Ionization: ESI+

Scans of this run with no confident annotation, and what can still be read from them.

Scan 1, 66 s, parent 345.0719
327.061 (100, C16H11N2O6+ loss of H2O), 309.051 (27, C16H9N2O5+ loss of 2 H2O), 102.091 (26), 328.065 (26), 167.082 (23), 345.072 (11, C16H13N2O7+ (precursor)), 136.076 (11), 273.123 (10), 123.117 (7), 285.098 (5)
Assignment: Best ion formula, uncertain: C16H13N2O7+. Confidence 0.60.

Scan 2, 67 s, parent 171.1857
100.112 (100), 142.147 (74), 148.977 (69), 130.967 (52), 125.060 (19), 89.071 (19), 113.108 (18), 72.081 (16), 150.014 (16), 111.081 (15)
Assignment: The ion is C10H23N2+. A better scan would help confirm this. Much of the strong signal is not assigned to this ion.

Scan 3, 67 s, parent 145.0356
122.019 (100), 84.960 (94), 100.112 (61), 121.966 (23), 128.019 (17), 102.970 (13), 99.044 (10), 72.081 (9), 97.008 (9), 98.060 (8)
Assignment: Low-mass fragments fit 99.044 C5H7O2+.

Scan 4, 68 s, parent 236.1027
236.103 (100, C11H14N3O3+ (precursor)), 218.092 (56, C11H12N3O2+ loss of H2O), 142.050 (55, C6H8NO3+ loss of C5H6N2), 220.097 (32), 90.977 (23), 114.055 (22, C5H8NO2+), 213.923 (14), 202.087 (12), 192.066 (10, C10H10NO3+ loss of CH4N2), 154.050 (10, C7H8NO3+ loss of C4H6N2)
Assignment: The ion is C11H14N3O3+. A better scan would help confirm this. Confidence 0.95.
Structure candidates for C11H13N3O3 [M+H]+, most likely first: 0.15 4-[(2-oxo-1,3-dihydrobenzimidazol-5-yl)amino]butanoic acid, O=C(O)CCCNc1ccc2[nH]c(=O)[nH]c2c1; 0.85 other

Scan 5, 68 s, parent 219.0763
219.077 (100, C11H11N2O3+ (precursor)), 201.066 (68, C11H9N2O2+ loss of H2O), 90.977 (20), 172.952 (13), 188.071 (13), 158.081 (10), 202.070 (9), 120.081 (8, C8H10N+ loss of C3HNO3), 132.081 (8, C9H10N+ loss of C2HNO3), 146.060 (7, C9H8NO+ loss of C2H3NO2)
Assignment: C11H11N2O3+; most likely C11H10N2O3 as [M+H]+. No structure assigned. Confidence 0.82.

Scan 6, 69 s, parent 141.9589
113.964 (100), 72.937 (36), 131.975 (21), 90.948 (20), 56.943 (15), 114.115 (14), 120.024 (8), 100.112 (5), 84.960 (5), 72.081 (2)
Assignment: Reads as inorganic or metal-containing ion. Confidence 0.80.

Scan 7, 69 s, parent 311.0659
311.066 (100, C16H11N2O5+ (precursor)), 293.056 (27, C16H9N2O4+ loss of H2O), 249.066 (9, C15H9N2O2+ loss of CH2O3), 294.060 (5), 265.061 (5, C15H9N2O3+ loss of CH2O2), 267.077 (3, C15H11N2O3+ loss of CO2), 254.106 (3), 250.070 (3), 248.900 (3), 195.077 (3)
Assignment: C16H11N2O5+; most likely C16H10N2O5 as [M+H]+. No structure assigned. Confidence 0.73.

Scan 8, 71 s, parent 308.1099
308.111 (100, C13H19NNaO6+ (precursor)), 152.071 (31, C8H10NO2+), 153.074 (29), 128.071 (29, C6H10NO2+), 70.065 (12, C4H8N+), 154.075 (9), 260.089 (7, C12H15NNaO4+ loss of CH4O2), 84.045 (6, C4H6NO+), 196.198 (6), 85.070 (5)
Assignment: Best ion formula, uncertain: C13H19NNaO6+. This ion alone may not settle the call. Confidence 0.60.

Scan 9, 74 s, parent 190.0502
190.050 (100, C10H8NO3+ (precursor)), 130.065 (47), 174.092 (6), 132.081 (3), 167.977 (3), 81.034 (2, C5H5O+), 60.045 (2), 139.983 (2), 146.060 (2), 162.055 (1)
Assignment: Best ion formula, uncertain: C10H8NO3+. This ion alone may not settle the call. Confidence 0.66.

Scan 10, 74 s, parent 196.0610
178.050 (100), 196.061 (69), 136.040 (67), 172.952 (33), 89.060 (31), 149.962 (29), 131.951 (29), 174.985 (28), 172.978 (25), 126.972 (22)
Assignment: [M+H]+ of C9H9NO4; probably N-Acetyl Mesalazine, CC(=O)Nc1ccc(O)c(C(=O)O)c1 or a near isomer.

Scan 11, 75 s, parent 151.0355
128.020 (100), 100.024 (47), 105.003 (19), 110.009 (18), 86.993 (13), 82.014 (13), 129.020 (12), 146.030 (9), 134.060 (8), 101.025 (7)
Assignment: Probably not a sample metabolite as such: magnesium adduct ion, MgC5H7N2O2+. Confidence 0.79.

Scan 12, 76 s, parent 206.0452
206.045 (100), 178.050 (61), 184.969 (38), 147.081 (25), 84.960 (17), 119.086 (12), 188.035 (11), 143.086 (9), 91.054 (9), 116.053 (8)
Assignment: The ion is C10H8NO4+. A better scan would help confirm this.

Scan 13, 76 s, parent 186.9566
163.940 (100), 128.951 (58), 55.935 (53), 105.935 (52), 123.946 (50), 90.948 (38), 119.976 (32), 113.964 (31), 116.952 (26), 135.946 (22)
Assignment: Reads as inorganic or metal-containing ion. Confidence 0.80.

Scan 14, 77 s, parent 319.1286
301.118 (100, C16H17N2O4+ loss of H2O), 319.129 (44, C16H19N2O5+ (precursor)), 302.122 (21), 303.098 (19, C15H15N2O5+ loss of CH4), 257.093 (11, C14H13N2O3+ loss of C2H6O2), 229.097 (10, C13H13N2O2+ loss of C3H6O3), 72.081 (9, C4H10N+), 240.106 (6), 275.842 (6), 285.086 (6)
Assignment: Best ion formula, uncertain: C16H19N2O5+. Confidence 0.81.

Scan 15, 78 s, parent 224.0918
153.042 (100, C7H7NO3+•), 206.081 (71, C11H12NO3+ loss of H2O), 224.092 (65, C11H14NO4+ (precursor)), 155.975 (26), 188.071 (25, C11H10NO2+ loss of 2 H2O), 200.973 (21), 141.959 (20), 113.964 (18), 159.969 (16), 126.055 (15, C6H8NO2+ loss of C5H6O2)
Assignment: C11H14NO4+; most likely C11H13NO4 as [M+H]+. No structure assigned. Confidence 0.78.

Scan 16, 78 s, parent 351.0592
263.079 (100, C14H12N2NaO2+ loss of C2O4), 307.069 (25, C15H12N2NaO4+ loss of CO2), 264.082 (17), 351.059 (6, C16H12N2NaO6+ (precursor)), 90.977 (5), 72.081 (5), 143.118 (5), 333.047 (4), 308.074 (4), 305.787 (3)
Assignment: C16H12N2NaO6+; most likely C16H12N2O6 as [M+Na]+. No structure assigned. This ion alone may not settle the call. Confidence 0.88.

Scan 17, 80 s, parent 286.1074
286.107 (100, C16H16NO4+ (precursor)), 268.097 (59, C16H14NO3+ loss of H2O), 269.100 (9), 208.883 (8), 264.873 (7), 236.878 (4), 108.010 (3), 106.084 (3), 223.880 (3), 266.951 (3)
Assignment: Tentatively Coumarin 343, O=C(O)c1cc2cc3c4c(c2oc1=O)CCCN4CCC3 (C16H15NO4, [M+H]+). Confidence 0.53.
Structure candidates for C16H15NO4 [M+H]+, most likely first: 0.53 Coumarin 343, O=C(O)c1cc2cc3c4c(c2oc1=O)CCCN4CCC3; 0.47 other

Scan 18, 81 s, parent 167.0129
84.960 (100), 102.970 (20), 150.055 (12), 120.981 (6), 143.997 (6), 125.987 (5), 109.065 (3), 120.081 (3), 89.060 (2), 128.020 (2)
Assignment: Reads as inorganic or metal-containing ion. Confidence 0.80.

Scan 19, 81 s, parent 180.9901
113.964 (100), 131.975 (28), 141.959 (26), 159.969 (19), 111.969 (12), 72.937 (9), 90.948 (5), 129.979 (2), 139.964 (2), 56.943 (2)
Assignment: Reads as inorganic or metal-containing ion. Confidence 0.80.

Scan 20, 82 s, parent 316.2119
316.212 (100, C16H30NO5+ (precursor)), 216.123 (92, C10H18NO4+), 176.092 (28, C7H14NO4+), 159.065 (22, C7H11O4+), 217.127 (11), 85.065 (11, C5H9O+), 299.102 (9), 84.081 (6, C5H10N+), 70.065 (6, C4H8N+), 72.081 (5, C4H10N+)
Assignment: Tentatively COC(=O)CCC(=O)OCCN1C(C)(C)CC(O)CC1(C)C (C16H29NO5, [M+H]+). Confidence 0.61.
Structure candidates for C16H29NO5 [M+H]+, most likely first: 0.61 COC(=O)CCC(=O)OCCN1C(C)(C)CC(O)CC1(C)C; 0.06 C=C(CC(=O)OC)OOCCN1C(C)(C)CC(O)CC1(C)C; 0.03 COC(=O)CCC(=O)OCCN1C(C)(C)CCC(O)C1(C)C; 0.30 other

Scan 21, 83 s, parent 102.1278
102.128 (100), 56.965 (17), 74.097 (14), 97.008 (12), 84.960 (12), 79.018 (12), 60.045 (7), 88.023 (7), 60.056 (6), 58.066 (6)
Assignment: C6H16N+; most likely C6H15N as [M+H]+. No structure assigned.

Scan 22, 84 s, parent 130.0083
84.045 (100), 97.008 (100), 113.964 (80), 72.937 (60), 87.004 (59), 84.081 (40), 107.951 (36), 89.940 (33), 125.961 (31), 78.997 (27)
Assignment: Unknown.

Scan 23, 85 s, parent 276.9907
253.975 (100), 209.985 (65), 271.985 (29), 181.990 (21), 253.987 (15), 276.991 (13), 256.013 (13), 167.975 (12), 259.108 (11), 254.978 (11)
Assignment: Reads as inorganic or metal-containing ion. Confidence 0.65.

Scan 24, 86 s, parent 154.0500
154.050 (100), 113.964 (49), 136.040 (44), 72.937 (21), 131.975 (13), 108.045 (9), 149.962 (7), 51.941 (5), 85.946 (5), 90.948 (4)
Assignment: C7H8NO3+; most likely C7H7NO3 as [M+H]+. No structure assigned.

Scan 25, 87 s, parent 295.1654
136.076 (100, C8H10NO+), 86.097 (31, C5H12N+), 295.166 (6, C15H23N2O4+ (precursor)), 137.079 (6), 232.922 (5), 222.993 (5), 263.101 (4), 119.049 (4, C8H7O+), 91.054 (4, C7H7+), 237.954 (4)
Assignment: [M+H]+ of C15H22N2O4; probably H-Tyr-Leu-OH, CC(C)CC(NC(=O)C(N)Cc1ccc(O)cc1)C(=O)O or a near isomer. Class: Carboxylic acids and derivatives. A better scan would help confirm this. Confidence 0.89.
Structure candidates for C15H22N2O4 [M+H]+, most likely first: 0.36 H-Tyr-Leu-OH, CC(C)CC(NC(=O)C(N)Cc1ccc(O)cc1)C(=O)O; 0.08 H-Tyr-Ile-OH, CCC(C)C(NC(=O)C(N)Cc1ccc(O)cc1)C(=O)O; 0.56 other

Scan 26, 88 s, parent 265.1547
120.081 (100, C8H10N+), 265.155 (12, C14H21N2O3+ (precursor)), 256.013 (12), 242.024 (7), 212.024 (7), 194.013 (6), 121.084 (6), 238.003 (5), 122.072 (5), 96.044 (5, C5H6NO+)
Assignment: [M+H]+ of C14H20N2O3; probably Phenylalanylvaline, CC(C)C(NC(=O)C(N)Cc1ccccc1)C(=O)O or a near isomer. Class: Carboxylic acids and derivatives. A better scan would help confirm this. Confidence 0.75.
Structure candidates for C14H20N2O3 [M+H]+, most likely first: 0.75 Phenylalanylvaline, CC(C)C(NC(=O)C(N)Cc1ccccc1)C(=O)O; 0.25 other

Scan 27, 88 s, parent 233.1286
102.055 (100, C4H8NO2+ (piece *C(C(=O)O)N(C)C)), 188.071 (58, C11H10NO2+ loss of C2H7N), 193.930 (45), 233.129 (40, C13H17N2O2+ (precursor)), 146.060 (39, C9H8NO+ loss of C4H9NO), 211.941 (24), 74.060 (18, C3H8NO+), 164.930 (14), 189.075 (9), 188.925 (8)
Assignment: Likely 2-(dimethylamino)-3-(1H-indol-3-yl)propanoic acid, CN(C)C(Cc1c[nH]c2ccccc12)C(=O)O (C13H16N2O2, [M+H]+). Class: Indoles and derivatives. A better scan would help confirm this. Confidence 0.73.
Structure candidates for C13H16N2O2 [M+H]+, most likely first: 0.73 2-(dimethylamino)-3-(1H-indol-3-yl)propanoic acid, CN(C)C(Cc1c[nH]c2ccccc12)C(=O)O; 0.27 other

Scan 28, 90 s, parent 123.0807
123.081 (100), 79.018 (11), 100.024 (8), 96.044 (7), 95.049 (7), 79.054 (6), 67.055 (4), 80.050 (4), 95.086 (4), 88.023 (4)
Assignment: C8H11O+; most likely C8H10O as [M+H]+. No structure assigned.

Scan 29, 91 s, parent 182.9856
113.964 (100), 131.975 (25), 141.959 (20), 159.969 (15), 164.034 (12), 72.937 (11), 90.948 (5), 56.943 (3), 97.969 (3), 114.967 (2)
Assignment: Reads as inorganic or metal-containing ion. Confidence 0.80.

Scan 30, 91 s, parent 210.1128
210.113 (100, C11H16NO3+ (precursor)), 96.044 (35, C5H6NO+), 136.076 (26, C8H10NO+ loss of C3H6O2), 193.930 (25), 194.082 (14, C10H12NO3+ loss of CH4), 151.076 (13, C9H11O2+ loss of C2H5NO), 188.925 (12), 69.070 (10, C5H9+), 193.087 (10, C11H13O3+ loss of NH3), 170.914 (10)
Assignment: C11H16NO3+; most likely C11H15NO3 as [M+H]+. No structure assigned. Confidence 0.86.
